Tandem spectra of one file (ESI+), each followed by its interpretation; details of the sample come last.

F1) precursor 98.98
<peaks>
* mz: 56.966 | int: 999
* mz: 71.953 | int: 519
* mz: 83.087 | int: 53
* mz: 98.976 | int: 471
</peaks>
Reads as inorganic or metal-containing ion. Estimated probability 0.80. Elutes at 9.5 min.

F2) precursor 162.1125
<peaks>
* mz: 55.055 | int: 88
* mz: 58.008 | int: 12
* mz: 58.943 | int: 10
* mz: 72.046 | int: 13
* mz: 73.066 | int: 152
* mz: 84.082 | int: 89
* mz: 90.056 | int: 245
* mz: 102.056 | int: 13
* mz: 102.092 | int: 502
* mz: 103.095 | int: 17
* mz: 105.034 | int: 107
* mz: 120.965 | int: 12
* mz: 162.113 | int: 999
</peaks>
Small ions: 102.092 C5H12NO+, 90.056 C3H8NO2+, 84.082 C5H10N+. Elutes at 9.5 min.

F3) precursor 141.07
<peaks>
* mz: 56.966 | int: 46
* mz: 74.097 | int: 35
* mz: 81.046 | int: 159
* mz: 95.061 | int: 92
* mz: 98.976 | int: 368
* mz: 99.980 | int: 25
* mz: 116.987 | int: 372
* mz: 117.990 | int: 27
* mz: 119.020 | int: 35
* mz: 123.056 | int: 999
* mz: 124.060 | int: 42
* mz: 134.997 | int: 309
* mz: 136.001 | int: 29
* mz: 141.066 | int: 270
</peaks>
No annotation. Elutes at 9.5 min.

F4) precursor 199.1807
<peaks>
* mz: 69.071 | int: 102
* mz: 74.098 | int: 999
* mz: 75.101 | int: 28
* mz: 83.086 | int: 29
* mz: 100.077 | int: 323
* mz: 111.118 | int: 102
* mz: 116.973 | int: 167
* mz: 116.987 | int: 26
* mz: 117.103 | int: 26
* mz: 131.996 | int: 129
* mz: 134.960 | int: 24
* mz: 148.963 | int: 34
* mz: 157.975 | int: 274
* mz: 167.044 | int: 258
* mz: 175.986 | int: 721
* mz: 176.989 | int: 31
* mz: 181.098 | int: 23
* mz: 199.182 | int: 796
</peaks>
Small ions: 111.118 C8H15+, 100.077 C5H10NO+. Elutes at 9.5 min.

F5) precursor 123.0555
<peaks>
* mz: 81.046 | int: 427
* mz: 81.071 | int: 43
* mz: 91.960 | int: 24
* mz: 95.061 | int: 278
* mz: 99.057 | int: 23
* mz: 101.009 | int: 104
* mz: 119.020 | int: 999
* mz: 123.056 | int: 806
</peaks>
Small ions: 95.061 C5H7N2+, 81.046 C4H5N2+. Elutes at 9.5 min.

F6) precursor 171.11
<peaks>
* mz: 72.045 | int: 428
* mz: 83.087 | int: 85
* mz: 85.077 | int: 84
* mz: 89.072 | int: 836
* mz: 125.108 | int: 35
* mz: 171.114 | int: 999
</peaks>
Small ions: 89.072 C3H9N2O+. Elutes at 9.6 min.

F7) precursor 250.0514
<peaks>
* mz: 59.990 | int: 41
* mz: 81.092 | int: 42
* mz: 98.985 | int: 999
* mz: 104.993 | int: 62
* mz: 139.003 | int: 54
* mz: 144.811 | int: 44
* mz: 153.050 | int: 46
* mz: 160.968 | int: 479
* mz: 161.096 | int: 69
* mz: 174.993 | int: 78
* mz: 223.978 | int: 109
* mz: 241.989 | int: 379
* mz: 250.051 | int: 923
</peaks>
Reads as inorganic or metal-containing ion. Estimated probability 0.80. Elutes at 9.6 min.

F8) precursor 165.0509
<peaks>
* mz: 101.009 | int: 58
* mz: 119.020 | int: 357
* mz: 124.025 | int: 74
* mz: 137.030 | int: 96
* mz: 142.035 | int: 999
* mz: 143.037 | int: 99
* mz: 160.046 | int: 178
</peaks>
Likely magnesium adduct ion: MgC6H9N2O2+. Estimated probability 0.94. Elutes at 9.6 min.

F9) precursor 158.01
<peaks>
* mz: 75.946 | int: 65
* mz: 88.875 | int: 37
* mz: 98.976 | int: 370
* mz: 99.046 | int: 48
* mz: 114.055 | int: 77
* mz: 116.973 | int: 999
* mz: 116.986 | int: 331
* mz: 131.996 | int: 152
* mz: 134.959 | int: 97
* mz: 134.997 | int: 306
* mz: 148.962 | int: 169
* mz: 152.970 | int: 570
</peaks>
Reads as inorganic or metal-containing ion. Estimated probability 0.80. Elutes at 9.6 min.

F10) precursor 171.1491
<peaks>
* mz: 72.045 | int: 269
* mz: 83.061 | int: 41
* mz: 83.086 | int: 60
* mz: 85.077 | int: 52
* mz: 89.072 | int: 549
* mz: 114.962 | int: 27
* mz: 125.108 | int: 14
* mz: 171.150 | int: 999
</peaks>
Small ions: 89.072 C3H9N2O+, 85.077 C4H9N2+, 83.086 C6H11+, 83.061 C4H7N2+, 72.045 C3H6NO+. Elutes at 9.6 min.

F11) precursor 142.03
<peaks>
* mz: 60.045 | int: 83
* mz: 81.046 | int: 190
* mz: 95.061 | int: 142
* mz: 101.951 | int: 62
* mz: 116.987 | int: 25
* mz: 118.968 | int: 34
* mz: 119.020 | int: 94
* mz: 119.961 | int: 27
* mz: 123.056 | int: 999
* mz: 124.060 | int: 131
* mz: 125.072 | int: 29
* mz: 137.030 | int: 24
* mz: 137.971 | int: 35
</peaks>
Small ions: 95.061 C5H7N2+, 81.046 C4H5N2+. Elutes at 9.6 min.

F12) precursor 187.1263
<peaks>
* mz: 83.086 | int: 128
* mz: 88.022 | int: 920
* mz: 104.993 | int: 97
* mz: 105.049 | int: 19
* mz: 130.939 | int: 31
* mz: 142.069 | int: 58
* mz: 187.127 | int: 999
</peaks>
Small ions: 83.086 C6H11+. Elutes at 9.7 min.

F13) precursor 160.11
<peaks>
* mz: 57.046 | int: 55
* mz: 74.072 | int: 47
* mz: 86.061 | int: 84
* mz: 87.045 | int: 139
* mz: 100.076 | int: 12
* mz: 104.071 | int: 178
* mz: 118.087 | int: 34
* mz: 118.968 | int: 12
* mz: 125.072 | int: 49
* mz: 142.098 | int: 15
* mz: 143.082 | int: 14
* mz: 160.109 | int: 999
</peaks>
Small ions: 143.082 C6H11N2O2+, 142.098 C6H12N3O+, 118.087 C5H12NO2+, 104.071 C4H10NO2+, 100.076 C5H10NO+, 87.045 C4H7O2+, 86.061 C4H8NO+, 74.072 C2H8N3+. Elutes at 9.7 min.

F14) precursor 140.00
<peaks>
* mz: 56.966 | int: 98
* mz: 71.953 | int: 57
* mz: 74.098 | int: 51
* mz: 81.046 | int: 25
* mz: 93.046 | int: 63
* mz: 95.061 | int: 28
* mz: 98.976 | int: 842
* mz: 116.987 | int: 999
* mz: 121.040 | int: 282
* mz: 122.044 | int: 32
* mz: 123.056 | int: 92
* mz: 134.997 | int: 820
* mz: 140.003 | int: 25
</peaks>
Reads as inorganic or metal-containing ion. Estimated probability 0.80. Elutes at 9.7 min.

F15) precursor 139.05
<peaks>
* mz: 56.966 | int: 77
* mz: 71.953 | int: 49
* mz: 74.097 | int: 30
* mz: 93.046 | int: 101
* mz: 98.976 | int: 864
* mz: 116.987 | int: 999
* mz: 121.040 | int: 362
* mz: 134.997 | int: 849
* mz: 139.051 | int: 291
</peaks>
Small ions: 93.046 C5H5N2+. Elutes at 9.9 min.

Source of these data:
Organism: Geodermatophilaceae_bacterium
Acquired on: Q Exactive
Preparation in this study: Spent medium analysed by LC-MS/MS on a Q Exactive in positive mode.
Run details: treatment: bacterial isolate incubation in plant exudates; method: Q Exactive, positive mode, LC-MS/MS; strain: URHB0062; material: spent medium
Dataset: Avena isolates exudates uptake
Accession: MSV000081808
